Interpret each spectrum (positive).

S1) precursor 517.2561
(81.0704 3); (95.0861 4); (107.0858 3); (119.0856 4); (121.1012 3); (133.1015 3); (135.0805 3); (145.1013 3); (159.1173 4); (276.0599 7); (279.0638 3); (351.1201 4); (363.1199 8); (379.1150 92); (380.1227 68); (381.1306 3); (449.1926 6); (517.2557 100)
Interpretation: Ion formula probably C30H38NaO6+. tR 9.9 min.
Peak formulas, by exact mass: 95.0861: C7H11+; 159.1173: C12H15+; 351.1201: C19H20NaO5+; 363.1199: C20H20NaO5+; 379.1150: C20H20NaO6+; 380.1227: C20H21NaO6+•; 517.2557: C30H38NaO6+ (precursor)

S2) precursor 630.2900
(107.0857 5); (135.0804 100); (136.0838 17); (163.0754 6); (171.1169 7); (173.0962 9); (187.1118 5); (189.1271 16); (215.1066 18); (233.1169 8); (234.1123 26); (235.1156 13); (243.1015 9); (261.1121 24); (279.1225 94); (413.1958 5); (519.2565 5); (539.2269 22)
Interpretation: Losses from the precursor: C3H9NO2 to 539.2269. Low-mass fragments fit 171.1169 C13H15+, 135.0804 C9H11O+, 107.0857 C8H11+. No formula scored well. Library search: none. tR 10.0 min.

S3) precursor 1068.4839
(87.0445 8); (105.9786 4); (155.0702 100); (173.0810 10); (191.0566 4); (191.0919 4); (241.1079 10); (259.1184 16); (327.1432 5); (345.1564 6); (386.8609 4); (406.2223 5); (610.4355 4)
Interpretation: C48H78NO25+; most likely C48H74O25 as [M+NH4]+. No structure assigned. Class: Carboxylic acids and derivatives. tR 10.0 min.
Peak formulas, by exact mass: 87.0445: C4H7O2+; 155.0702: C8H11O3+; 173.0810: C8H13O4+; 241.1079: C12H17O5+; 259.1184: C12H19O6+; 406.2223: C22H32NO6+
Structure candidates for C48H74O25 [M+NH4]+, most likely first: CC(O)CC(=O)OC(C)CC(=O)OC(C)CC(=O)OC(C)CC(=O)OC(C)CC(=O)OC(C)CC(=O)OC(C)CC(=O)OC(C)CC(=O)OC(C)CC(=O)OC(C)CC(=O)OC(C)CC(=O)OC(C)CC(=O)O (in silico): 21%; something else: 79%

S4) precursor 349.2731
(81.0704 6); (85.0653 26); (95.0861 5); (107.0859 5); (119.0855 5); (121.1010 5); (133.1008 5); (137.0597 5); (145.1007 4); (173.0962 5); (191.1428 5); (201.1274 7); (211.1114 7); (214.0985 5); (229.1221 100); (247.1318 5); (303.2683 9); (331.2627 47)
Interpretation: Composition C22H37O3+; not identified further. Much of the strong signal is not assigned to this ion. tR 10.0 min.

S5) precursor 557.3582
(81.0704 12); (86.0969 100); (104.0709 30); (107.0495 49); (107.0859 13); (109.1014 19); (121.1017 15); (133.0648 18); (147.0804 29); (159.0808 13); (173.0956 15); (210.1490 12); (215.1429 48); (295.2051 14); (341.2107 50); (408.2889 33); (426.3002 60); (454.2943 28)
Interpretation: Ion formula probably C32H49N2O6+. This ion alone may not settle the call. tR 10.0 min.
Peak formulas, by exact mass: 81.0704: C6H9+; 86.0969: C5H12N+; 104.0709: C4H10NO2+; 107.0495: C7H7O+; 107.0859: C8H11+; 109.1014: C8H13+; 121.1017: C9H13+; 133.0648: C9H9O+; 147.0804: C10H11O+; 159.0808: C11H11O+; 173.0956: C12H13O+; 210.1490: C12H20NO2+; 215.1429: C15H19O+; 408.2889: C24H40O5+•; 426.3002: C27H40NO3+

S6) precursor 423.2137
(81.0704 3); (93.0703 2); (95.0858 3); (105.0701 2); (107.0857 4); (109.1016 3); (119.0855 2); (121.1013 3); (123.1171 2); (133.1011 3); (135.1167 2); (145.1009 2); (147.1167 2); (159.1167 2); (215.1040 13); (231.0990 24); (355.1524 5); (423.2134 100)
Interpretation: Ion formula probably C24H32NaO5+. tR 10.0 min.
Peak formulas, by exact mass: 81.0704: C6H9+; 93.0703: C7H9+; 95.0858: C7H11+; 105.0701: C8H9+; 107.0857: C8H11+; 109.1016: C8H13+; 119.0855: C9H11+; 121.1013: C9H13+; 123.1171: C9H15+; 133.1011: C10H13+; 135.1167: C10H15+; 145.1009: C11H13+; 147.1167: C11H15+; 159.1167: C12H15+; 215.1040: C12H16NaO2+; 231.0990: C12H16NaO3+; 355.1524: C19H24NaO5+; 423.2134: C24H32NaO5+ (precursor)

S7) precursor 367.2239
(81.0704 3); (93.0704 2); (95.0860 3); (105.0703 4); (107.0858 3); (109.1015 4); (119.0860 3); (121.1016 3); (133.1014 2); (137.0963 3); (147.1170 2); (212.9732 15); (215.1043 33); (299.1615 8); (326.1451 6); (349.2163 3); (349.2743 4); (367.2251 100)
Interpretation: Ion formula probably C22H32NaO3+. tR 10.2 min.
Peak formulas, by exact mass: 81.0704: C6H9+; 93.0704: C7H9+; 95.0860: C7H11+; 105.0703: C8H9+; 107.0858: C8H11+; 109.1015: C8H13+; 119.0860: C9H11+; 121.1016: C9H13+; 133.1014: C10H13+; 137.0963: C9H13O+; 147.1170: C11H15+; 215.1043: C12H16NaO2+; 299.1615: C17H24NaO3+; 367.2251: C22H32NaO3+ (precursor)

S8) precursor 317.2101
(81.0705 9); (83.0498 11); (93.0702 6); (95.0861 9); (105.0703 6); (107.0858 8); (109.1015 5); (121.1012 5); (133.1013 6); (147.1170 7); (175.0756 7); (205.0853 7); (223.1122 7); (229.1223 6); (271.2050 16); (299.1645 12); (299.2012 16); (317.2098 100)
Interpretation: Composition C20H29O3+; not identified further. tR 10.4 min.
Peak formulas, by exact mass: 81.0705: C6H9+; 83.0498: C5H7O+; 93.0702: C7H9+; 95.0861: C7H11+; 105.0703: C8H9+; 107.0858: C8H11+; 109.1015: C8H13+; 121.1012: C9H13+; 133.1013: C10H13+; 147.1170: C11H15+; 175.0756: C11H11O2+; 205.0853: C12H13O3+; 229.1223: C15H17O2+; 299.2012: C20H27O2+; 317.2098: C20H29O3+ (precursor)

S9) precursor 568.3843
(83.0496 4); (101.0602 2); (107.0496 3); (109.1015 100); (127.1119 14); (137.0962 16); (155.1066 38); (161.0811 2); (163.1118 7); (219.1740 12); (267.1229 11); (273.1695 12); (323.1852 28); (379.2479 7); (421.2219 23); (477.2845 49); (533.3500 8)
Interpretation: C31H54NO8+; most likely C31H50O8 as [M+NH4]+. No structure assigned. tR 10.4 min.
Peak formulas, by exact mass: 83.0496: C5H7O+; 109.1015: C8H13+; 127.1119: C8H15O+; 137.0962: C9H13O+; 155.1066: C9H15O2+; 163.1118: C11H15O+; 219.1740: C15H23O+; 267.1229: C14H19O5+; 273.1695: C14H25O5+; 323.1852: C18H27O5+; 379.2479: C22H35O5+

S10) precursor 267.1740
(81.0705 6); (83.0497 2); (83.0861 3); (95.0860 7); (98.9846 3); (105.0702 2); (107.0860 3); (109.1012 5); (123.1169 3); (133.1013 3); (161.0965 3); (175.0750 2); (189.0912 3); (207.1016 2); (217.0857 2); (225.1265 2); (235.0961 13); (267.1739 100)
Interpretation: Ion formula probably C19H23O+. tR 10.4 min.
Peak formulas, by exact mass: 81.0705: C6H9+; 83.0497: C5H7O+; 83.0861: C6H11+; 95.0860: C7H11+; 105.0702: C8H9+; 107.0860: C8H11+; 109.1012: C8H13+; 123.1169: C9H15+; 133.1013: C10H13+; 161.0965: C11H13O+; 267.1739: C19H23O+ (precursor)

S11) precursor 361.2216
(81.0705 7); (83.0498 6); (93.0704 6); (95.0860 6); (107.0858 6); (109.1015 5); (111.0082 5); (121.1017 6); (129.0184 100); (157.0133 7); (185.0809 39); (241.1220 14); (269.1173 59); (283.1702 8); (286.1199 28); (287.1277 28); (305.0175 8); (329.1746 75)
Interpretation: [M+H]+ of C18H32O7; best candidate, uncertain: Tributyl citrate, CCCCOC(=O)CC(O)(CC(=O)OCCCC)C(=O)OCCCC. Much of the strong signal is not assigned to this ion. tR 10.5 min.

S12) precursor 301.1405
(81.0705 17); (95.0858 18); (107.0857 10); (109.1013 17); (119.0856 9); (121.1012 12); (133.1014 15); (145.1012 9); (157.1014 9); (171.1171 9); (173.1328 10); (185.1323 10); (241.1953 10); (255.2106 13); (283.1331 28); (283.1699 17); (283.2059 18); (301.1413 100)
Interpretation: Composition C16H22NaO4+; not identified further. This ion alone may not settle the call. tR 10.5 min.
Peak formulas, by exact mass: 81.0705: C6H9+; 95.0858: C7H11+; 107.0857: C8H11+; 109.1013: C8H13+; 119.0856: C9H11+; 121.1012: C9H13+; 133.1014: C10H13+; 145.1012: C11H13+; 157.1014: C12H13+; 171.1171: C13H15+; 173.1328: C13H17+; 185.1323: C14H17+; 301.1413: C16H22NaO4+ (precursor)

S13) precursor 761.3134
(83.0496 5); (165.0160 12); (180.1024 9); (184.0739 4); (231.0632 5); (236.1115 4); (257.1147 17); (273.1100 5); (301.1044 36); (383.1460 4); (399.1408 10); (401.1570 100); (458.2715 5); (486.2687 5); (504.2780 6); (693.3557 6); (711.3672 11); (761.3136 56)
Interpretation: Tentatively CC=C(C)C(=O)OC(C1=C(C)C(=O)OC1OC1OC(=O)C(C)=C1C(OC(=O)C(C)=CC)C1(C)C(C)CCC2OC21C=O)C1(C)C(C)CCC2OC21C=O or a related isomer (C40H50O13, [M+Na]+). Class: Prenol lipids. tR 10.5 min.
Peak formulas, by exact mass: 83.0496: C5H7O+; 165.0160: C6H6NaO4+; 231.0632: C11H12NaO4+; 257.1147: C14H18NaO3+; 273.1100: C14H18NaO4+; 301.1044: C15H18NaO5+; 401.1570: C20H26NaO7+; 761.3136: C40H50NaO13+ (precursor)
Structure candidates for C40H50O13 [M+Na]+, most likely first: CC=C(C)C(=O)OC(C1=C(C)C(=O)OC1OC1OC(=O)C(C)=C1C(OC(=O)C(C)=CC)C1(C)C(C)CCC2OC21C=O)C1(C)C(C)CCC2OC21C=O: 31%; something else: 69%

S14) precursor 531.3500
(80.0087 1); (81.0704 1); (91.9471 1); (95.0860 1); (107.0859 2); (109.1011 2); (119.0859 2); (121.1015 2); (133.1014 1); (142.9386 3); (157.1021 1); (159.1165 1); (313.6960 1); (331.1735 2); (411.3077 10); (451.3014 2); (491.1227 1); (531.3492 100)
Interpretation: Low-mass fragments fit 133.1014 C10H13+, 121.1015 C9H13+, 119.0859 C9H11+, 109.1011 C8H13+, 107.0859 C8H11+, 95.0860 C7H11+, 81.0704 C6H9+. No formula scored well. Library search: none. tR 10.5 min.

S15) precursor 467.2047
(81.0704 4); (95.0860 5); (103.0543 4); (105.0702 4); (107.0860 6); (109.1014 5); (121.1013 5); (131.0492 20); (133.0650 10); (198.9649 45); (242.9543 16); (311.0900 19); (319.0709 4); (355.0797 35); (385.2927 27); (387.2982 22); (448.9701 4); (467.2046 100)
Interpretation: Low-mass fragments fit 121.1013 C9H13+, 109.1014 C8H13+, 107.0860 C8H11+, 105.0702 C8H9+, 103.0543 C8H7+, 95.0860 C7H11+, 81.0704 C6H9+. No formula scored well. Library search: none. tR 10.6 min.

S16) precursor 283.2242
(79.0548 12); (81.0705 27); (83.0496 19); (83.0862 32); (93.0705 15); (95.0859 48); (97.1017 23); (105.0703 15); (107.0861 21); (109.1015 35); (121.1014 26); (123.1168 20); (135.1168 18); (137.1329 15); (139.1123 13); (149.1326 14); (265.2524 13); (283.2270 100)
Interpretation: Low-mass fragments fit 83.0496 C5H7O+, 79.0548 C6H7+. No formula scored well. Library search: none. tR 10.6 min.

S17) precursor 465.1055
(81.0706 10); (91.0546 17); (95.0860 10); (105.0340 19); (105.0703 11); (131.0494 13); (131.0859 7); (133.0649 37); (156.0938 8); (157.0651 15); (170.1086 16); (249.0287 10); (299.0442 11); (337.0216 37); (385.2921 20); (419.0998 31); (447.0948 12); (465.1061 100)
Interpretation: Low-mass fragments fit 131.0859 C10H11+, 105.0703 C8H9+, 95.0860 C7H11+, 91.0546 C7H7+. Often a marker: 91.0546 (benzyl or tropylium); isomers are possible. No formula scored well. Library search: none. tR 10.7 min.

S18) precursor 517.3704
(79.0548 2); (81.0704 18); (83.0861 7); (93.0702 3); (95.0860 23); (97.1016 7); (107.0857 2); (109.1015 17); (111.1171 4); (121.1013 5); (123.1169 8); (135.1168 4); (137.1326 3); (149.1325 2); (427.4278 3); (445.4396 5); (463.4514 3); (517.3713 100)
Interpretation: C26H54NaO8+; most likely C26H54O8 as [M+Na]+. No structure assigned. Class: Organooxygen compounds. This ion alone may not settle the call. tR 10.7 min.
Peak formulas, by exact mass: 79.0548: C6H7+; 81.0704: C6H9+; 83.0861: C6H11+; 93.0702: C7H9+; 95.0860: C7H11+; 97.1016: C7H13+; 107.0857: C8H11+; 109.1015: C8H13+; 111.1171: C8H15+; 121.1013: C9H13+; 123.1169: C9H15+; 135.1168: C10H15+; 137.1326: C10H17+; 149.1325: C11H17+; 517.3713: C26H54NaO8+ (precursor)

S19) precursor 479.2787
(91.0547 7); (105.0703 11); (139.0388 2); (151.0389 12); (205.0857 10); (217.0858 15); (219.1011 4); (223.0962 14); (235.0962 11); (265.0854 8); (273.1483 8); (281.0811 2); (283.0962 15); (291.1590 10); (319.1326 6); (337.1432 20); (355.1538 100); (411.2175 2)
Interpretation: C30H39O5+; most likely C30H38O5 as [M+H]+. No structure assigned. tR 10.8 min.
Peak formulas, by exact mass: 91.0547: C7H7+; 105.0703: C8H9+; 151.0389: C8H7O3+; 205.0857: C12H13O3+; 217.0858: C13H13O3+; 223.0962: C12H15O4+; 235.0962: C13H15O4+; 265.0854: C17H13O3+; 273.1483: C17H21O3+; 283.0962: C17H15O4+; 291.1590: C17H23O4+; 319.1326: C21H19O3+; 337.1432: C21H21O4+; 355.1538: C21H23O5+

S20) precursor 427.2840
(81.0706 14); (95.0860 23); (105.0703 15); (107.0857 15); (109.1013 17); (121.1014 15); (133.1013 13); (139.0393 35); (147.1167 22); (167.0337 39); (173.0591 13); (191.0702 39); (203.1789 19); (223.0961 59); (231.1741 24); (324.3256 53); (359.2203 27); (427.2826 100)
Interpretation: Ion formula probably C27H39O4+. tR 10.9 min.
Peak formulas, by exact mass: 81.0706: C6H9+; 95.0860: C7H11+; 105.0703: C8H9+; 107.0857: C8H11+; 109.1013: C8H13+; 121.1014: C9H13+; 133.1013: C10H13+; 139.0393: C7H7O3+; 147.1167: C11H15+; 167.0337: C8H7O4+; 173.0591: C11H9O2+; 191.0702: C11H11O3+; 203.1789: C15H23+; 223.0961: C12H15O4+; 231.1741: C16H23O+; 427.2826: C27H39O4+ (precursor)

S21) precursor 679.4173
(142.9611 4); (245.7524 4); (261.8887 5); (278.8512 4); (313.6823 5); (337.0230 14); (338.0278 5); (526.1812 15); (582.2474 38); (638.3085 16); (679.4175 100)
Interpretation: Composition C39H60NaO8+; not identified further. This ion alone may not settle the call. tR 11.0 min.

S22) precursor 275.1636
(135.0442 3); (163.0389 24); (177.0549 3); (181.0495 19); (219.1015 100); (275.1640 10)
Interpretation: Ion formula probably C17H23O3+. tR 11.2 min.
Peak formulas, by exact mass: 163.0389: C9H7O3+; 219.1015: C13H15O3+; 275.1640: C17H23O3+ (precursor)
Structure candidates for C17H22O3 [M+H]+, most likely first: Nervogenic acid, CC(C)=CCc1cc(C(=O)O)cc(CC=C(C)C)c1O: 22%; something else: 78%

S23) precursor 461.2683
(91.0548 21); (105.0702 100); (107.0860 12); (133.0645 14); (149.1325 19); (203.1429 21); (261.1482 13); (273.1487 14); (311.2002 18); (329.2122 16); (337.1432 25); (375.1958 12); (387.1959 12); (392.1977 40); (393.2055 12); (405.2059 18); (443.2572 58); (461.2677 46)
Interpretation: C30H37O4+; most likely C30H36O4 as [M+H]+. No structure assigned. tR 11.2 min.
Peak formulas, by exact mass: 91.0548: C7H7+; 105.0702: C8H9+; 107.0860: C8H11+; 133.0645: C9H9O+; 149.1325: C11H17+; 203.1429: C14H19O+; 261.1482: C16H21O3+; 273.1487: C17H21O3+; 311.2002: C21H27O2+; 329.2122: C21H29O3+; 337.1432: C21H21O4+; 375.1958: C25H27O3+; 387.1959: C26H27O3+; 405.2059: C26H29O4+; 461.2677: C30H37O4+ (precursor)

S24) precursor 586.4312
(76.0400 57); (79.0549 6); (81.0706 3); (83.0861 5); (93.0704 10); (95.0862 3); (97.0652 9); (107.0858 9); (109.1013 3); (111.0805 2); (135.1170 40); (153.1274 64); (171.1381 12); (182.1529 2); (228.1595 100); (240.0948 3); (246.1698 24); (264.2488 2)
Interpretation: Ion formula probably C32H60NO8+. tR 11.3 min.
Peak formulas, by exact mass: 76.0400: C2H6NO2+; 79.0549: C6H7+; 83.0861: C6H11+; 93.0704: C7H9+; 97.0652: C6H9O+; 107.0858: C8H11+; 135.1170: C10H15+; 153.1274: C10H17O+; 171.1381: C10H19O2+; 228.1595: C12H22NO3+; 246.1698: C12H24NO4+

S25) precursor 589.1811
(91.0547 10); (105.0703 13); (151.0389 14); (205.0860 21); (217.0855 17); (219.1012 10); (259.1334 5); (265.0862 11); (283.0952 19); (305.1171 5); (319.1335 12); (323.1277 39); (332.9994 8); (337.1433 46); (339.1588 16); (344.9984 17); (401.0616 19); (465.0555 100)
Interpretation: Low-mass fragments fit 151.0389 C8H7O3+, 105.0703 C8H9+, 91.0547 C7H7+. No formula scored well. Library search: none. tR 11.4 min.

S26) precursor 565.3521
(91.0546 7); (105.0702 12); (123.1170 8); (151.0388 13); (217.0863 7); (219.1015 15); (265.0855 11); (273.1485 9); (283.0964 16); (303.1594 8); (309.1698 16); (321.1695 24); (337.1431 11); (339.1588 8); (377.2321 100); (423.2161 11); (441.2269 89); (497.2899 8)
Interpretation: Ion formula probably C35H49O6+. tR 11.5 min.
Peak formulas, by exact mass: 91.0546: C7H7+; 105.0702: C8H9+; 123.1170: C9H15+; 151.0388: C8H7O3+; 217.0863: C13H13O3+; 219.1015: C13H15O3+; 265.0855: C17H13O3+; 273.1485: C17H21O3+; 283.0964: C17H15O4+; 303.1594: C18H23O4+; 309.1698: C17H25O5+; 321.1695: C18H25O5+; 337.1431: C21H21O4+; 339.1588: C21H23O4+; 377.2321: C22H33O5+; 423.2161: C26H31O5+; 441.2269: C26H33O6+; 497.2899: C30H41O6+

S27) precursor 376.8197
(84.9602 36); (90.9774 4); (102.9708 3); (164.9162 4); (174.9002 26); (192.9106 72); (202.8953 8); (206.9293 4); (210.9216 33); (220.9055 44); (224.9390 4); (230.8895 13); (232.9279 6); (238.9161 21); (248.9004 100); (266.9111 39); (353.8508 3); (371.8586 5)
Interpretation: Likely inorganic or metal-containing ion. tR 13.2 min.

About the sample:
Source given for the study: environmental samples
Mass spectrometer: Q Exactive
Preparation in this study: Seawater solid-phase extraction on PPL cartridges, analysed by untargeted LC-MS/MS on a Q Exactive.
Extract: PPL solid-phase extraction
Material: coastal sea water DOM
Title: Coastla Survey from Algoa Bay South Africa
